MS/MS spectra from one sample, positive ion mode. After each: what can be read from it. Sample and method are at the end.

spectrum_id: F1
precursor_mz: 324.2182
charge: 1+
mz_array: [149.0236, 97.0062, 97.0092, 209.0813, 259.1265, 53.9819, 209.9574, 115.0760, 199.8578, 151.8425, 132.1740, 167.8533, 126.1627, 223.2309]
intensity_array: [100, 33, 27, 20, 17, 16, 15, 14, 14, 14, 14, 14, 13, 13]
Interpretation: Ion formula C18H30NO4+; adduct and structure open. This scan alone may not settle the call. Much of the strong signal is not assigned to this ion. Retention 0.0 min. CE 27.5.

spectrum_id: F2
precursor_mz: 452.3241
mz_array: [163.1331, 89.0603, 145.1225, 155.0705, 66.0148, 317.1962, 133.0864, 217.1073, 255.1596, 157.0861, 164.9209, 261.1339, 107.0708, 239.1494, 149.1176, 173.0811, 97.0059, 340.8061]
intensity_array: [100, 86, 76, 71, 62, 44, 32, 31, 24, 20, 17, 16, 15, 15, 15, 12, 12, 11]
ion: ["C8H19O3+", "C4H9O2+", "C8H17O2+", "C8H11O3+", null, null, "C6H13O3+", "C10H17O5+", null, "C8H13O3+", null, null, "C4H11O3+", "C10H23O6+", "C7H17O3+", "C8H13O4+", null, null]
Interpretation: [M+NH4]+ of C22H42O8; best candidate, uncertain: Bis[2-(2-butoxyethoxy)ethyl] hexandioate, CCCCOCCOCCOC(=O)CCCCC(=O)OCCOCCOCCCC. Retention 0.0 min. CE 27.5.
Possible structures for C22H42O8 [M+NH4]+ (probability): 0.70 Bis[2-(2-butoxyethoxy)ethyl] hexandioate, CCCCOCCOCCOC(=O)CCCCC(=O)OCCOCCOCCCC; 0.30 other

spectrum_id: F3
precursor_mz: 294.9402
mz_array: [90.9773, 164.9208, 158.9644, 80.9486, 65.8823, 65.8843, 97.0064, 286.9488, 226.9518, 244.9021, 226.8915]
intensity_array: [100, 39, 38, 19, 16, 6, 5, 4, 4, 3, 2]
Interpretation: Reads as inorganic or metal-containing ion. Retention 0.0 min. CE 27.5.

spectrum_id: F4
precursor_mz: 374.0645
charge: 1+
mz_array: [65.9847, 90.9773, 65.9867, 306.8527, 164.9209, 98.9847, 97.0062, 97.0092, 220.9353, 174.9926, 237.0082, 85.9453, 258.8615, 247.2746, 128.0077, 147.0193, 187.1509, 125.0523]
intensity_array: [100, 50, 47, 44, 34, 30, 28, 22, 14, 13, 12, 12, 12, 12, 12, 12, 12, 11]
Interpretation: Reads as inorganic or metal-containing ion. Retention 0.1 min. CE 27.5.

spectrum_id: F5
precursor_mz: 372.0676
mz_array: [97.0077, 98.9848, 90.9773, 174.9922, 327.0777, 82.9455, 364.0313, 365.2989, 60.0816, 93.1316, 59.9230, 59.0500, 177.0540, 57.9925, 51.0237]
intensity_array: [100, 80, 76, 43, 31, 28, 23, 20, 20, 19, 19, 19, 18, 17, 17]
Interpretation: Candidate ion formulas, none certain: C15H19NO6PS+, score 0.15. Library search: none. The spectrum may be mixed. Retention 0.1 min. CE 27.5.

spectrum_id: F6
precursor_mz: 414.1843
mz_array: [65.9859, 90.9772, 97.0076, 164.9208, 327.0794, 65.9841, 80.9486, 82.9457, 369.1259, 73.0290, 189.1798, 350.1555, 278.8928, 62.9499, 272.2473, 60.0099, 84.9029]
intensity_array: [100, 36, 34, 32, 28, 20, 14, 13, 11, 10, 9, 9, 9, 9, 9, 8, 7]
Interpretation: Mass differences fit C2H7N to 369.1259. Fragments with one fitting formula: 73.0290 C3H5O2+. No formula scored well. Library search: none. Retention 0.1 min. CE 27.5.

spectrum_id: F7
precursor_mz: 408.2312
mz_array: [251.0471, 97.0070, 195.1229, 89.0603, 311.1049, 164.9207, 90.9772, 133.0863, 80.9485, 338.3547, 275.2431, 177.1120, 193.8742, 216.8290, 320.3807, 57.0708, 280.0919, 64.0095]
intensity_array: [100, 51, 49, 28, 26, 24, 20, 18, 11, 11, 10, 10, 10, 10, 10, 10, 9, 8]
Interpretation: Fragments with one fitting formula: 133.0863 C6H13O3+, 89.0603 C4H9O2+. Often a marker: 133.0863 (polyethylene glycol unit), 89.0603 (polyethylene glycol unit); isomers are possible. No formula scored well. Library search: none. Retention 0.1 min. CE 27.5.

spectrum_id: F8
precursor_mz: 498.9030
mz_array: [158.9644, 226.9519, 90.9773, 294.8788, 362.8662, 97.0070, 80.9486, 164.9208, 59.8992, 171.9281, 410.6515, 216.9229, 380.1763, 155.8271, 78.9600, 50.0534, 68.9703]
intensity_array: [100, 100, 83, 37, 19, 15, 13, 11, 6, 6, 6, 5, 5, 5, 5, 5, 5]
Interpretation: Reads as inorganic or metal-containing ion. Retention 0.1 min. CE 27.5.

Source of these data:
Organism: Homo sapiens
MS platform: Thermo Q Exactive Orbitrap
Treatment: adipogenic differentiation cocktail
Strain: TERT-hWA
Extract: hexane phase
Method: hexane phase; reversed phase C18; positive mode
Time: day 6
Material: Adipocyte spheroids
Title: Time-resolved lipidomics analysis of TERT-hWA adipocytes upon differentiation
